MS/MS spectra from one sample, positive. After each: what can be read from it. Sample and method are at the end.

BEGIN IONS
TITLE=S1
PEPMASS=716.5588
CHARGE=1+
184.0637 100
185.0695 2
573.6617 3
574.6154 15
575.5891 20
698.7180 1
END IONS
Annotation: Tentatively the lipid PC O-32:2 (C40H79NO7P, [M]+). RT 52.8 min.

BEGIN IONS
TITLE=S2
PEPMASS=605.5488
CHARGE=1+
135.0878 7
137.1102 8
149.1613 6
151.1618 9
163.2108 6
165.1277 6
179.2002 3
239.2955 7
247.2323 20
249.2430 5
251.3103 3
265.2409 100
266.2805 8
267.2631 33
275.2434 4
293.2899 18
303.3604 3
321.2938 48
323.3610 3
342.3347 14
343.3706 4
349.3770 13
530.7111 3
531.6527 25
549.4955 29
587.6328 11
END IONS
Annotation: Composition C39H73O4+; not identified further. A better scan would help confirm this. RT 53.9 min.

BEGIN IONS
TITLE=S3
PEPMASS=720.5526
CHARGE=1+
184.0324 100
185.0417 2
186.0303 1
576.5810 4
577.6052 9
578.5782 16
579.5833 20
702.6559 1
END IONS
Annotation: Tentative composition C39H79NO8P+. RT 54.4 min.

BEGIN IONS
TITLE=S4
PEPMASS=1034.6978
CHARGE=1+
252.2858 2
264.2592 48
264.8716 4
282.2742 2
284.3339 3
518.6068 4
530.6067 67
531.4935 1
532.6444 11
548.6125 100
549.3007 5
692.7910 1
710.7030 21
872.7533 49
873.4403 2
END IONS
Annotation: Tentative composition C54H100NO17+. Some main peaks are unassigned, so the spectrum may be mixed. RT 54.7 min.

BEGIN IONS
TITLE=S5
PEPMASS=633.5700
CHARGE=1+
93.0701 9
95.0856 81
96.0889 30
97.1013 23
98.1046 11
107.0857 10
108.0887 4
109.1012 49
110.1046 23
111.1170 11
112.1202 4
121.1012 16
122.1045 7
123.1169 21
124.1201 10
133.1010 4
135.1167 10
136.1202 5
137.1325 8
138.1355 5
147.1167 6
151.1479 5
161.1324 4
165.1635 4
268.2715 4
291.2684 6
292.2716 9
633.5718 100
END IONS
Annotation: Low-mass fragments fit 161.1324 C12H17+, 151.1479 C11H19+, 147.1167 C11H15+, 137.1325 C10H17+, 135.1167 C10H15+, 133.1010 C10H13+, 123.1169 C9H15+, 121.1012 C9H13+, 111.1170 C8H15+, 109.1012 C8H13+, 107.0857 C8H11+, 97.1013 C7H13+, 95.0856 C7H11+, 93.0701 C7H9+. No formula scored well. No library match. RT 54.7 min.

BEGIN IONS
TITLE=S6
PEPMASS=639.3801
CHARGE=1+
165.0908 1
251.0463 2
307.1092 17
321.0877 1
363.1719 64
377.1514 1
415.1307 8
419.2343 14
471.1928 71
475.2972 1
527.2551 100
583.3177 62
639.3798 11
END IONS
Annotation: Neutral losses: C4H8 to 583.3177. Candidate ion formulas, none certain: C38H56O6P+ (score 0.22, explains 100%). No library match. RT 55.0 min.

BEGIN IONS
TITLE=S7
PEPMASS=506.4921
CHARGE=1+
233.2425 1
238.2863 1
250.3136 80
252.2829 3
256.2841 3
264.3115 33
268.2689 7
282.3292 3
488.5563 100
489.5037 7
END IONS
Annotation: Composition C33H64NO2+; not identified further. A better scan would help confirm this. Some main peaks are unassigned, so the spectrum may be mixed. RT 55.4 min.

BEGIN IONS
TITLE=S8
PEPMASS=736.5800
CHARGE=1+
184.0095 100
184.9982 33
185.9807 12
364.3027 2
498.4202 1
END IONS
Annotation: Tentative composition C40H83NO8P+. A better scan would help confirm this. RT 56.2 min.

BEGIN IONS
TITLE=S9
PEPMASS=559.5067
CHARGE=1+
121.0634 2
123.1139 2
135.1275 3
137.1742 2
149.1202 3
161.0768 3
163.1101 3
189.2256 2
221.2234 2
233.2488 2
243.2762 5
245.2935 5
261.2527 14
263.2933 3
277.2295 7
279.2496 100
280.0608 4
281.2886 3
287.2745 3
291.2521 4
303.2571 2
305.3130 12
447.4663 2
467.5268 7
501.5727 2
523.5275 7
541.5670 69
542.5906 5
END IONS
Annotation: Tentative composition C37H67O3+. Another ion of the same compound would help confirm this. Some main peaks are unassigned, so the spectrum may be mixed. RT 56.7 min.

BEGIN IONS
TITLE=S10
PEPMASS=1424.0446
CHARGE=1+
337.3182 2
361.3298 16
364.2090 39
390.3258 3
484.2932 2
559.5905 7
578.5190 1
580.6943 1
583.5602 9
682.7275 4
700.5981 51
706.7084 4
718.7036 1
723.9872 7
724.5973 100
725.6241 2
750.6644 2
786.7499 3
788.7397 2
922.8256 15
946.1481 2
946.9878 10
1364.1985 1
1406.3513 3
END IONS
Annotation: Tentative composition C80H149N2O14P2+. Another ion of the same compound would help confirm this. Some main peaks are unassigned, so the spectrum may be mixed. RT 56.8 min.

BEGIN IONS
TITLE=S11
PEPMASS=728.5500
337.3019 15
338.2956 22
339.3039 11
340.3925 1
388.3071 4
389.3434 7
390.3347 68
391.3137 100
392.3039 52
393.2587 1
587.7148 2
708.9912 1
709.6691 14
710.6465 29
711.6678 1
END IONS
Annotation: Candidate ion formulas, none certain: C41H80NO5P2+ (score 0.12, explains 77%). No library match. RT 56.9 min.

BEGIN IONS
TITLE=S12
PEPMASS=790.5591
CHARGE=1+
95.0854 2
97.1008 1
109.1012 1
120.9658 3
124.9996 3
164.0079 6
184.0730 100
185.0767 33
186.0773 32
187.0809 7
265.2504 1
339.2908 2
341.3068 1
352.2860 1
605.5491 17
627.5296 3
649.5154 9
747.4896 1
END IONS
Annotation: Tentatively the lipid PS 36:1 (C42H80NO10P, [M+H]+). The call may need more than this one scan. RT 57.1 min.
Peak assignments: m/z 184.0730 C5H15NO4P+; m/z 605.5491 C39H73O4+; m/z 649.5154 C36H74O7P+

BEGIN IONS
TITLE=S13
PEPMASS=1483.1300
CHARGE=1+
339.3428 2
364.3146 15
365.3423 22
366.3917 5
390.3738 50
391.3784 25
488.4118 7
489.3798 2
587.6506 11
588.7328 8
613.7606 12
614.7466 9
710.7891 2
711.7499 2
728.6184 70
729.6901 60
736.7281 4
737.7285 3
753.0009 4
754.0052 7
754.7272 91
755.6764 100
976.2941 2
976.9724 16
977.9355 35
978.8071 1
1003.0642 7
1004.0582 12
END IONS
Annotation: Tentative composition C81H162NO17P2+. Some main peaks are unassigned, so the spectrum may be mixed. RT 59.2 min.

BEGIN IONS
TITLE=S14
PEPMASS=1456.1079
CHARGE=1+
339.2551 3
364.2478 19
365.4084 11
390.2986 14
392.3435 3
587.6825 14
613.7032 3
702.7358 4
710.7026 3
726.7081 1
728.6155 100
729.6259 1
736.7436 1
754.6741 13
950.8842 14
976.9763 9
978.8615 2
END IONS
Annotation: Tentative composition C82H157N2O14P2+. Another ion of the same compound would help confirm this. Some main peaks are unassigned, so the spectrum may be mixed. RT 59.3 min.

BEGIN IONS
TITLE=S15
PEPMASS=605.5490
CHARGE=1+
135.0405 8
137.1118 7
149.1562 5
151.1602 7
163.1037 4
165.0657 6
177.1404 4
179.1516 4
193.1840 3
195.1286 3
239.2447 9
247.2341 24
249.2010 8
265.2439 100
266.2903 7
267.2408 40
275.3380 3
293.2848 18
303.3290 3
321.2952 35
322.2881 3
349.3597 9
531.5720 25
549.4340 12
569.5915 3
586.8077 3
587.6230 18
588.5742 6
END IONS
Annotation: Tentative composition C39H73O4+. RT 59.4 min.

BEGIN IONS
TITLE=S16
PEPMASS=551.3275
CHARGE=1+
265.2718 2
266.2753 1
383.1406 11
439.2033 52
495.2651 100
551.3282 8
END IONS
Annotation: C34H48O4P+; most likely C34H47O4P as [M+H]+. No structure assigned. RT 59.7 min.
Peak assignments: m/z 383.1406 C22H24O4P+; m/z 439.2033 C26H32O4P+; m/z 495.2651 C30H40O4P+ loss of C4H8; m/z 551.3282 C34H48O4P+ precursor
Chance of each structure for C34H47O4P [M+H]+: bis(2,4-ditert-butylphenyl) phenyl phosphate, CC(C)(C)c1ccc(OP(=O)(Oc2ccccc2)Oc2ccc(C(C)(C)C)cc2C(C)(C)C)c(C(C)(C)C)c1 (0.28); CC(C)(C)c1ccc(OP(=O)(Oc2ccc(C(C)(C)C)cc2)Oc2ccc(C(C)(C)C)cc2C(C)(C)C)cc1 (in silico) (0.03); not listed (0.69)

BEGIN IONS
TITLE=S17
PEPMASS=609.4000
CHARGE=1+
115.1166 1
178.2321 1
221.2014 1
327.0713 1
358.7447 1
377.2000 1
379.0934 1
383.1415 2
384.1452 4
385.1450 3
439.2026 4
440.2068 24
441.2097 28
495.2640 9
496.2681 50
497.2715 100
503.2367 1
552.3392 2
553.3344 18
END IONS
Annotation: Candidate ion formulas, none certain: C34H57O9+ (score 0.31, explains 63%). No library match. RT 59.8 min.

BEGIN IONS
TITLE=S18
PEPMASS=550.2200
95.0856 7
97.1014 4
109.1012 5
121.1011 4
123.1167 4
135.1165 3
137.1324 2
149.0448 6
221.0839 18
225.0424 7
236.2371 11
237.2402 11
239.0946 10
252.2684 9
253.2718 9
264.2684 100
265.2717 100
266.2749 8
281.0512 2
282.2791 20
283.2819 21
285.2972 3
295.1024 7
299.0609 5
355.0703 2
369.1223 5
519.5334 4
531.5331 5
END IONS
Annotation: Low-mass fragments fit 109.1012 C8H13+, 95.0856 C7H11+. No formula scored well. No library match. RT 59.9 min.

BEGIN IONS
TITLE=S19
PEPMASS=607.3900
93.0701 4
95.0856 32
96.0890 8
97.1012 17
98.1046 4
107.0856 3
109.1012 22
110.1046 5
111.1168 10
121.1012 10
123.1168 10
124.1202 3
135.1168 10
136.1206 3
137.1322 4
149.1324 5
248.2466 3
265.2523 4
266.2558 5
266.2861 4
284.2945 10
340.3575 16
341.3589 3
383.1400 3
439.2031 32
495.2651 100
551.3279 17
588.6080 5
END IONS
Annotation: C38H56O4P+; most likely C38H55O4P as [M+H]+. No structure assigned. RT 60.7 min.
Peak assignments: m/z 95.0856 C7H11+; m/z 97.1012 C7H13+; m/z 109.1012 C8H13+; m/z 111.1168 C8H15+; m/z 121.1012 C9H13+; m/z 123.1168 C9H15+; m/z 135.1168 C10H15+; m/z 137.1322 C10H17+; m/z 149.1324 C11H17+; m/z 265.2523 C18H33O+; m/z 439.2031 C26H32O4P+; m/z 495.2651 C30H40O4P+; m/z 551.3279 C34H48O4P+ loss of C4H8
Chance of each structure for C38H55O4P [M+H]+: CC(C)(C)c1ccc(OP(=O)(Oc2ccc(C(C)(C)C)cc2C(C)(C)C)Oc2ccc(C(C)(C)C)cc2C(C)(C)C)cc1 (in silico) (0.15); (2-tert-butylphenyl) bis(2,4-ditert-butylphenyl) phosphate, CC(C)(C)c1ccc(OP(=O)(Oc2ccccc2C(C)(C)C)Oc2ccc(C(C)(C)C)cc2C(C)(C)C)c(C(C)(C)C)c1 (0.06); not listed (0.79)

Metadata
Organism or sample type: Homo sapiens
Mass spectrometer: LTQ Orbitrap Velos
Sample: method: lipidomics, positive mode, LTQ Orbitrap Velos, HSS T3 column; extract: MPLEx chloroform/methanol, organic phase; time: 36 h; material: primary human airway epithelial cells; treatment: mock infection
Dataset: Primary human airway epithelial cells lipidome response to an icMERS coronavirus
